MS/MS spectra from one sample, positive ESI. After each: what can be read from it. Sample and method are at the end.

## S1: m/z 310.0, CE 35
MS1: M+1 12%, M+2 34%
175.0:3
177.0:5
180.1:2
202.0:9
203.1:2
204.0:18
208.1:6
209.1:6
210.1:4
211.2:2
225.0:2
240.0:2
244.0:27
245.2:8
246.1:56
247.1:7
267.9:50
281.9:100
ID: Reads as inorganic or metal-containing ion. This scan alone may not settle the call. tR 196 s.

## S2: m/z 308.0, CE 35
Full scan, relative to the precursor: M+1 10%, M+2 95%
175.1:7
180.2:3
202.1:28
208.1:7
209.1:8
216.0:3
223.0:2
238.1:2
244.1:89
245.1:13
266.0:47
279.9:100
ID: Reads as inorganic or metal-containing ion. This scan alone may not settle the call. tR 198 s.

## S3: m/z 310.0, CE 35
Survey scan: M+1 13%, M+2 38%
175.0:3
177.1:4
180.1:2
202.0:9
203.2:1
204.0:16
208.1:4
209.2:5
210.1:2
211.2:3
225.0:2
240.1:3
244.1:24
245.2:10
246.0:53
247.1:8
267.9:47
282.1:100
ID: Reads as inorganic or metal-containing ion. This scan alone may not settle the call. tR 198 s.

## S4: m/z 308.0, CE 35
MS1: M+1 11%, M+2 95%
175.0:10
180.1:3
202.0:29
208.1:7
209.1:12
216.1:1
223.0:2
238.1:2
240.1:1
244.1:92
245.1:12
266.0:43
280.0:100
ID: Reads as inorganic or metal-containing ion. This scan alone may not settle the call. tR 199 s.

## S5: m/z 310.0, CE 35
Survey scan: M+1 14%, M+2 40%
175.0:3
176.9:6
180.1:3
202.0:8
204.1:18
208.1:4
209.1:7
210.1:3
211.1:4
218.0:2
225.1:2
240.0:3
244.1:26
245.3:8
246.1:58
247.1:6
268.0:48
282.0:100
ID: Reads as inorganic or metal-containing ion. This scan alone may not settle the call. tR 199 s.

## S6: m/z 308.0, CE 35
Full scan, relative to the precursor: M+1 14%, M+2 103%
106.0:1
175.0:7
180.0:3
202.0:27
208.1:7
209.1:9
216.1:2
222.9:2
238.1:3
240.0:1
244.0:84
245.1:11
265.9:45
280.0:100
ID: Reads as inorganic or metal-containing ion. This scan alone may not settle the call. tR 201 s.

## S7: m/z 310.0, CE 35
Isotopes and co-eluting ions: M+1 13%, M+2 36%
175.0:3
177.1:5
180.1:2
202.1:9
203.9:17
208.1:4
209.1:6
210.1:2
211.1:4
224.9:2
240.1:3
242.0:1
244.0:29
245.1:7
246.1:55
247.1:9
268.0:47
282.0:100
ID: Reads as inorganic or metal-containing ion. This scan alone may not settle the call. tR 201 s.

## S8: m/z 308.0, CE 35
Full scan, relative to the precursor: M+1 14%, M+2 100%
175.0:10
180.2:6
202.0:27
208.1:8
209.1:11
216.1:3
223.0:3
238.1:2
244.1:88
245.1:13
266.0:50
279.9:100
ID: Reads as inorganic or metal-containing ion. This scan alone may not settle the call. tR 202 s.

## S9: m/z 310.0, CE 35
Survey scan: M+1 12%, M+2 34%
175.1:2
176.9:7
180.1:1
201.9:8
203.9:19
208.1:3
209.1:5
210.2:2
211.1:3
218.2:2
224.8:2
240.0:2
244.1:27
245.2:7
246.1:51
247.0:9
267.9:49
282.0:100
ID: Reads as inorganic or metal-containing ion. This scan alone may not settle the call. tR 202 s.

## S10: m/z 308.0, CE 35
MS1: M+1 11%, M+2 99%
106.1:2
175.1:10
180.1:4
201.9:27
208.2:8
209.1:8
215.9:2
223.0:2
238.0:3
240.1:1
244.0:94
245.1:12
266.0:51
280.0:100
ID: Reads as inorganic or metal-containing ion. This scan alone may not settle the call. tR 204 s.

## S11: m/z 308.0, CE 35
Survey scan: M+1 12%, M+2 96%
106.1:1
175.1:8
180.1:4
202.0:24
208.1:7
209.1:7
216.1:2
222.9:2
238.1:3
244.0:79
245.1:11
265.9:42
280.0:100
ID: Reads as inorganic or metal-containing ion. This scan alone may not settle the call. tR 205 s.

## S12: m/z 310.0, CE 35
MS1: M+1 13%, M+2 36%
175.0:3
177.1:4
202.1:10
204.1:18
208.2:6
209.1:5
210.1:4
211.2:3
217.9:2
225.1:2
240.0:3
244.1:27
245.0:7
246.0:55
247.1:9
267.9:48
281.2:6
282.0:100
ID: Reads as inorganic or metal-containing ion. This scan alone may not settle the call. tR 205 s.

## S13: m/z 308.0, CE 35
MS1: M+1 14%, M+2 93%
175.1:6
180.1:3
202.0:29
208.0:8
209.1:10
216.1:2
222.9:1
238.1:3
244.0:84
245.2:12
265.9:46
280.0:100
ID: Reads as inorganic or metal-containing ion. This scan alone may not settle the call. tR 207 s.

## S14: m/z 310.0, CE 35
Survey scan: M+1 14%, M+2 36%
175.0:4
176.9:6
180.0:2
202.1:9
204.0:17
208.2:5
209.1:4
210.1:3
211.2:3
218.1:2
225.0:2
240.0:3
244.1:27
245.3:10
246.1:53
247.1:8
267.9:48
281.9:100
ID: Reads as inorganic or metal-containing ion. This scan alone may not settle the call. tR 207 s.

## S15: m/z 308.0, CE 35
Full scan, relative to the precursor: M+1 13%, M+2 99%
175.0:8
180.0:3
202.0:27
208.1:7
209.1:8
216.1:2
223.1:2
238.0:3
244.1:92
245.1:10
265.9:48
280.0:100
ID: Reads as inorganic or metal-containing ion. This scan alone may not settle the call. tR 208 s.

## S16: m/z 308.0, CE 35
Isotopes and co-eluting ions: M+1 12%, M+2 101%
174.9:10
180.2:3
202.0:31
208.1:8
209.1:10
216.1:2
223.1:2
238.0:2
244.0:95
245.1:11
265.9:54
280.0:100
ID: Reads as inorganic or metal-containing ion. This scan alone may not settle the call. tR 210 s.

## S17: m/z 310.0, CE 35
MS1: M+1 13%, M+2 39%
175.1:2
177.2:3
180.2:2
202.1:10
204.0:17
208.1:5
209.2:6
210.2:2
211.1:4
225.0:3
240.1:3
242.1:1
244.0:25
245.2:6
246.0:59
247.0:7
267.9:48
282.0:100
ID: Reads as inorganic or metal-containing ion. This scan alone may not settle the call. tR 210 s.

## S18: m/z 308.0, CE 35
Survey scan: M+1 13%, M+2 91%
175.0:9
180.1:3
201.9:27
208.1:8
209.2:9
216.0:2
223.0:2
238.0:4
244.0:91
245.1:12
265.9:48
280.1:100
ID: Reads as inorganic or metal-containing ion. This scan alone may not settle the call. tR 211 s.

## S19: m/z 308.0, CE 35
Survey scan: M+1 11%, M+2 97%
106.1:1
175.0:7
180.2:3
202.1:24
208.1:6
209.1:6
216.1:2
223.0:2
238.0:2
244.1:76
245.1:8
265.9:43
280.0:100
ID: Reads as inorganic or metal-containing ion. tR 212 s.

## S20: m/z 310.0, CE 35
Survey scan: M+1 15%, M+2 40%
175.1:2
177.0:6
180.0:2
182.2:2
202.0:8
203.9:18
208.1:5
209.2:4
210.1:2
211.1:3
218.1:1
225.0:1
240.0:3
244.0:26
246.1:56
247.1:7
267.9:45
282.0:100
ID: Reads as inorganic or metal-containing ion. This scan alone may not settle the call. tR 213 s.

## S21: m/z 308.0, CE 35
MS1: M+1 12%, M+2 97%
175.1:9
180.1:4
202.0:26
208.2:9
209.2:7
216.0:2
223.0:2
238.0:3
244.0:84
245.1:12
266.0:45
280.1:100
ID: Reads as inorganic or metal-containing ion. This scan alone may not settle the call. tR 214 s.

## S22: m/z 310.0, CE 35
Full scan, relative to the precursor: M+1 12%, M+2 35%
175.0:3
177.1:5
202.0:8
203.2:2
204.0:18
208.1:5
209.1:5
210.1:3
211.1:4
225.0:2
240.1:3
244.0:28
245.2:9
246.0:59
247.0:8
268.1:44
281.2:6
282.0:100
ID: Reads as inorganic or metal-containing ion. This scan alone may not settle the call. tR 214 s.

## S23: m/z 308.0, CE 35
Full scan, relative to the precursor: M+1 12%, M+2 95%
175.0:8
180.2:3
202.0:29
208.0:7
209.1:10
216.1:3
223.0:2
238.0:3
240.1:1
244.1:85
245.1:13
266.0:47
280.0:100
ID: Reads as inorganic or metal-containing ion. This scan alone may not settle the call. tR 215 s.

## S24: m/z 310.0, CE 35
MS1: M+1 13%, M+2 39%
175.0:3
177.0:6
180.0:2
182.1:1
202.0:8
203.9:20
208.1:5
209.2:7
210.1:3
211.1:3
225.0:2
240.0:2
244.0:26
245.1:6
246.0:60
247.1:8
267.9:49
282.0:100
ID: Reads as inorganic or metal-containing ion. This scan alone may not settle the call. tR 216 s.

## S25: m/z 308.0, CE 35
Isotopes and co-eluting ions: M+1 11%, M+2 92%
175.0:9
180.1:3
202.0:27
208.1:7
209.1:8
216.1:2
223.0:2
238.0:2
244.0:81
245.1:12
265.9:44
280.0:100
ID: Reads as inorganic or metal-containing ion. This scan alone may not settle the call. tR 217 s.

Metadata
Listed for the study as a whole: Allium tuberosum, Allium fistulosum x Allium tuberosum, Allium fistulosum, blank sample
Mass spectrometer: LTQ-FT (Thermo Fisher Scientific)
This injection: tissue: leaf; cultivar: Nakamidori; organism: Allium fistulosum x Allium tuberosum
Project: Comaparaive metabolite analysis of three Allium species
